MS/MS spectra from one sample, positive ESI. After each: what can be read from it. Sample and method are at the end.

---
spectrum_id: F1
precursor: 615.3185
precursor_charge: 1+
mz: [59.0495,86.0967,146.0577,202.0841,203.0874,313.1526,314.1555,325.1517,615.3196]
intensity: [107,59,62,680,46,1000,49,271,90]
Likely Urobilinogen, CCC1=C(C)C(Cc2[nH]c(Cc3[nH]c(CC4NC(=O)C(C)=C4CC)c(C)c3CCC(=O)O)c(CCC(=O)O)c2C)NC1=O (C33H44N4O6, [M+Na]+). Class: Tetrapyrroles and derivatives. tR 299 s.
Ranked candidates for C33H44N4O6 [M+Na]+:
  Urobilinogen, CCC1=C(C)C(Cc2[nH]c(Cc3[nH]c(CC4NC(=O)C(C)=C4CC)c(C)c3CCC(=O)O)c(CCC(=O)O)c2C)NC1=O (0.72)
  CCC1=C(C)C(Cc2[nH]c(Cc3[nH]c(CC4NC(=O)C(CC)=C4C)c(C)c3CCC(=O)O)c(CCC(=O)O)c2C)NC1=O (0.08)
  other (0.20)
Assigned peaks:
  615.3196 C33H44N4NaO6+ precursor
  202.0841 C10H13NNaO2+
  146.0577 C7H9NNaO+
  86.0967 C5H12N+
  59.0495 C3H7O+

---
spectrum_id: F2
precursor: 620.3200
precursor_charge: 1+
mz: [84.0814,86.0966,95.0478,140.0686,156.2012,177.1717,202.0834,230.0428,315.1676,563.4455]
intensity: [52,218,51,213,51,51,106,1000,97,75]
Low-mass fragments fit 86.0966 C5H12N+, 84.0814 C5H10N+. No formula scored well. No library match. tR 310 s.

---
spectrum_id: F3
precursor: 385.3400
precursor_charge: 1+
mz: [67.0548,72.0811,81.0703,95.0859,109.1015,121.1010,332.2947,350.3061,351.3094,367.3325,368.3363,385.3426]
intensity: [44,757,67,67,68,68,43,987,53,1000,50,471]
Low-mass fragments fit 121.1010 C9H13+, 109.1015 C8H13+, 95.0859 C7H11+, 81.0703 C6H9+, 72.0811 C4H10N+. No formula scored well. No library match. tR 293 s.

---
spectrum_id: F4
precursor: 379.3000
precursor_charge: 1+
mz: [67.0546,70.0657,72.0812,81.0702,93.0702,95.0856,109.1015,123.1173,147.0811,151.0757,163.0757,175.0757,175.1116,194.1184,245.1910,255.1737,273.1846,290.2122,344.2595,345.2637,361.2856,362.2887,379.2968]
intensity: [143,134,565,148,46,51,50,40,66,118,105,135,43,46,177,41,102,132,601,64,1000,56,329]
Low-mass fragments fit 95.0856 C7H11+, 81.0702 C6H9+, 72.0812 C4H10N+, 70.0657 C4H8N+, 67.0546 C5H7+. No formula scored well. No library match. tR 282 s.

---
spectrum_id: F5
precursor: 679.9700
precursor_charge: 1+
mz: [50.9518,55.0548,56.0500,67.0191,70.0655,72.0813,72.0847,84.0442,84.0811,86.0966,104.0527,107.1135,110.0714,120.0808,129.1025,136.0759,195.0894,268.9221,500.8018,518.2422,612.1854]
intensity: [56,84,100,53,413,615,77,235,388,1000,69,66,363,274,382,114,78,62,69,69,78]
Low-mass fragments fit 136.0759 C8H10NO+, 120.0808 C8H10N+, 110.0714 C5H8N3+, 86.0966 C5H12N+, 84.0811 C5H10N+, 84.0442 C4H6NO+, 72.0813 C4H10N+, 70.0655 C4H8N+, 56.0500 C3H6N+, 55.0548 C4H7+. No formula scored well. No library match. tR 288 s.

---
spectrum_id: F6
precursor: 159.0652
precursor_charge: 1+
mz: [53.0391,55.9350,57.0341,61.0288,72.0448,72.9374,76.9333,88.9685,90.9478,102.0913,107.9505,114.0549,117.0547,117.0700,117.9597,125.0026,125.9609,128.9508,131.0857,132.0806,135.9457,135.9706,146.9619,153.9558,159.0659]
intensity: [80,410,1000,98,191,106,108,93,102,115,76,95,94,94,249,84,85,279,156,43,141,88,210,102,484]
C7H11O4+; most likely C7H10O4 as [M+H]+. No structure assigned. tR 290 s.

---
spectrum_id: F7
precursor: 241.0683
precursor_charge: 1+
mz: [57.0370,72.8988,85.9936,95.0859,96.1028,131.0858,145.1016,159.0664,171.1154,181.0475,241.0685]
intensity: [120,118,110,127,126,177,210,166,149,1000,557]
Tentatively triacetin, CC(=O)OCC(COC(C)=O)OC(C)=O (C9H14O6, [M+Na]+). This scan alone may not settle the call. tR 281 s.
Ranked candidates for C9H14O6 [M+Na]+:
  triacetin, CC(=O)OCC(COC(C)=O)OC(C)=O (0.55)
  dimethyl 3-acetyloxypentanedioate, COC(=O)CC(CC(=O)OC)OC(C)=O (0.05)
  other (0.40)
Assigned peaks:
  241.0685 C9H14NaO6+ precursor
  181.0475 C7H10NaO4+ (loss of C2H4O2)
  159.0664 C7H11O4+ (loss of C2H3NaO2)
  95.0859 C7H11+ (loss of C2H3NaO6)

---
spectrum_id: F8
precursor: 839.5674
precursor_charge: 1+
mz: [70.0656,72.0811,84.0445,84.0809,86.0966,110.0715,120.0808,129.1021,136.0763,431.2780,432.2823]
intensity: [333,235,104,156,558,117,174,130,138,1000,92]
Low-mass fragments fit 136.0763 C8H10NO+, 120.0808 C8H10N+, 110.0715 C5H8N3+, 86.0966 C5H12N+, 84.0809 C5H10N+, 84.0445 C4H6NO+, 72.0811 C4H10N+, 70.0656 C4H8N+. No formula scored well. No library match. tR 298 s.

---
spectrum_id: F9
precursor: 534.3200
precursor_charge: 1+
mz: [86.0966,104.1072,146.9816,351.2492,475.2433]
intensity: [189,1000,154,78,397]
Tentatively the lipid LPC 16:0;O (C24H50NO8P, [M+Na]+). tR 297 s.
Assigned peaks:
  475.2433 C21H41NaO8P+ (loss of C3H9N)
  146.9816 C2H5NaO4P+
  104.1072 C5H14NO+
  86.0966 C5H12N+

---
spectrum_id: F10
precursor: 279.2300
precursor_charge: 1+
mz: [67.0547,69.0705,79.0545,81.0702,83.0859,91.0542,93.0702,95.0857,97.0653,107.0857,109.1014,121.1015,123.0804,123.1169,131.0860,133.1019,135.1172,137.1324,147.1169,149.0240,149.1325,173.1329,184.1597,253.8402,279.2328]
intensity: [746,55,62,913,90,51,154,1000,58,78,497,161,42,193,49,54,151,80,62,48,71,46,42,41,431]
Low-mass fragments fit 149.1325 C11H17+, 147.1169 C11H15+, 137.1324 C10H17+, 123.1169 C9H15+, 91.0542 C7H7+, 83.0859 C6H11+, 79.0545 C6H7+, 69.0705 C5H9+, 67.0547 C5H7+. Formula candidates: C16H32NaO2+ 0.10. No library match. tR 285 s.

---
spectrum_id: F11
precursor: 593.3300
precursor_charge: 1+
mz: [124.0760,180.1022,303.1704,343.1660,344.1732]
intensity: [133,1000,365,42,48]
Likely Urobilinogen, CCC1=C(C)C(Cc2[nH]c(Cc3[nH]c(CC4NC(=O)C(C)=C4CC)c(C)c3CCC(=O)O)c(CCC(=O)O)c2C)NC1=O (C33H44N4O6, [M+H]+). Class: Tetrapyrroles and derivatives. tR 298 s.
Ranked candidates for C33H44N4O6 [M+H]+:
  Urobilinogen, CCC1=C(C)C(Cc2[nH]c(Cc3[nH]c(CC4NC(=O)C(C)=C4CC)c(C)c3CCC(=O)O)c(CCC(=O)O)c2C)NC1=O (0.70)
  CCC1=C(C)C(Cc2[nH]c(Cc3[nH]c(CC4NC(=O)C(CC)=C4C)c(C)c3CCC(=O)O)c(CCC(=O)O)c2C)NC1=O (0.06)
  other (0.24)
Assigned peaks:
  343.1660 C19H23N2O4+
  303.1704 C17H23N2O3+
  180.1022 C10H14NO2+
  124.0760 C7H10NO+

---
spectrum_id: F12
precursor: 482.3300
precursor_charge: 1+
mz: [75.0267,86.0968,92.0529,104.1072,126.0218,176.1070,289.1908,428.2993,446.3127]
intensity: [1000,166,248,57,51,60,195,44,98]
Tentatively CSCCNC(=O)CCC(C)C1CCC2C3C(O)C(O)C4CC(O)CCC4(C)C3CCC12C (C27H47NO4S, [M+H]+). Class: Steroids and steroid derivatives. tR 287 s.
Ranked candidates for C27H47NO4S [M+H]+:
  CSCCNC(=O)CCC(C)C1CCC2C3C(O)C(O)C4CC(O)CCC4(C)C3CCC12C (0.67)
  CSCCNC(=O)CCC(C)C1CCC2C3C(O)CC4CC(O)CCC4(C)C3CC(O)C12C (0.06)
  other (0.27)
Assigned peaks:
  428.2993 C27H42NOS+ (loss of 3 H2O)
  176.1070 C11H14NO+
  126.0218 C2H8NO3S+
  104.1072 C5H14NO+
  92.0529 C3H10NS+
  86.0968 C5H12N+
  75.0267 C3H7S+

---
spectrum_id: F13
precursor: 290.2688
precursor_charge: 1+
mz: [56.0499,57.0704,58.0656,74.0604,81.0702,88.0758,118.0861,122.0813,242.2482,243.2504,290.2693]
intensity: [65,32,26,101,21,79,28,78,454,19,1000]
C16H36NO3+; most likely C16H35NO3 as [M+H]+. No structure assigned. Class: Organonitrogen compounds. tR 298 s.
Ranked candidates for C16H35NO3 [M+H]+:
  N,N-bis(2-hydroxyethyl)dodecan-1-amine oxide, CCCCCCCCCCCC[N+]([O-])(CCO)CCO (0.49)
  other (0.51)
Assigned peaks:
  290.2693 C16H36NO3+ precursor
  242.2482 C15H32NO+ (loss of CH4O2)
  122.0813 C4H12NO3+ (loss of C12H24)
  118.0861 C5H12NO2+ (loss of C11H24O)
  88.0758 C4H10NO+
  81.0702 C6H9+
  74.0604 C3H8NO+
  58.0656 C3H8N+
  57.0704 C4H9+
  56.0499 C3H6N+

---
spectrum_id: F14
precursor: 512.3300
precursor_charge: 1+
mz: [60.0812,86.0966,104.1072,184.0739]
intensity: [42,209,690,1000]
Low-mass fragments fit 104.1072 C5H14NO+, 86.0966 C5H12N+. No formula scored well. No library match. tR 298 s.

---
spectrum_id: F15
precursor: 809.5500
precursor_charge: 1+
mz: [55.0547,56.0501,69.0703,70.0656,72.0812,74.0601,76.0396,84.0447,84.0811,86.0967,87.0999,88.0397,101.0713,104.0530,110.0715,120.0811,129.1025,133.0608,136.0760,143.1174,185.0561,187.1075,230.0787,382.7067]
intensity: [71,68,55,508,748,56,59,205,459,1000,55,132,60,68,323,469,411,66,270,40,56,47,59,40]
Low-mass fragments fit 136.0760 C8H10NO+, 120.0811 C8H10N+, 110.0715 C5H8N3+, 101.0713 C4H9N2O+, 88.0397 C3H6NO2+, 86.0967 C5H12N+, 84.0811 C5H10N+, 84.0447 C4H6NO+, 76.0396 C2H6NO2+, 74.0601 C3H8NO+, 72.0812 C4H10N+, 70.0656 C4H8N+, 69.0703 C5H9+, 56.0501 C3H6N+, 55.0547 C4H7+. No formula scored well. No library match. tR 303 s.

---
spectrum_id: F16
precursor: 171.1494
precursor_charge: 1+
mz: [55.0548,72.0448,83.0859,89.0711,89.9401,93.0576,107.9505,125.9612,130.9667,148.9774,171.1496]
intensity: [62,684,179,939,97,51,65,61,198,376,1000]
[M+H]+ of C9H18N2O; a weak lead is 3-Cyclohexyl-1,1-dimethylurea, CN(C)C(=O)NC1CCCCC1 or something close to it. tR 308 s.
Ranked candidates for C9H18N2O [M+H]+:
  3-Cyclohexyl-1,1-dimethylurea, CN(C)C(=O)NC1CCCCC1 (0.35)
  other (0.65)
Assigned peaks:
  171.1496 C9H19N2O+ precursor
  89.0711 C3H9N2O+ (loss of C6H10)
  83.0859 C6H11+ (loss of C3H8N2O)
  72.0448 C3H6NO+ (loss of C6H13N)
  55.0548 C4H7+ (loss of C5H12N2O)

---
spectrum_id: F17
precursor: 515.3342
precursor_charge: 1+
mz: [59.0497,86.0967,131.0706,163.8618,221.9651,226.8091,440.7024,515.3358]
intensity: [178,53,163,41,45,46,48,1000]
Low-mass fragments fit 131.0706 C6H11O3+, 86.0967 C5H12N+, 59.0497 C3H7O+. No formula scored well. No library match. tR 290 s.

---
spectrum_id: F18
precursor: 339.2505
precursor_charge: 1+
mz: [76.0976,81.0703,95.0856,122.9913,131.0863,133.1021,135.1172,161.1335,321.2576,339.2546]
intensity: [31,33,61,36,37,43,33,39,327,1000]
Low-mass fragments fit 135.1172 C10H15+, 133.1021 C10H13+, 131.0863 C10H11+, 95.0856 C7H11+, 81.0703 C6H9+. No formula scored well. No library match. tR 305 s.

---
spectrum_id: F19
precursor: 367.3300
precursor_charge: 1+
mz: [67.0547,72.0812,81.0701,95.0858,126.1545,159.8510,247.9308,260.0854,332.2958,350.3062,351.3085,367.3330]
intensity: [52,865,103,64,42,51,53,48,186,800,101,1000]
Tentatively the lipid FA 18:2;O amide of putrescine (C22H42N2O2, [M+H]+). tR 289 s.
Assigned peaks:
  367.3330 C22H43N2O2+ precursor
  350.3062 C22H40NO2+ (loss of NH3)
  332.2958 C22H38NO+ (loss of H2O + NH3)
  95.0858 C7H11+
  81.0701 C6H9+
  72.0812 C4H10N+
  67.0547 C5H7+

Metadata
Source: Mus musculus
Mass spectrometer: Q Exactive
Extract: methanol-water (1:1)
Material: colon
Method: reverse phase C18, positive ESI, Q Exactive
Dataset: ABX 3D Mouse Plates 1-16
MassIVE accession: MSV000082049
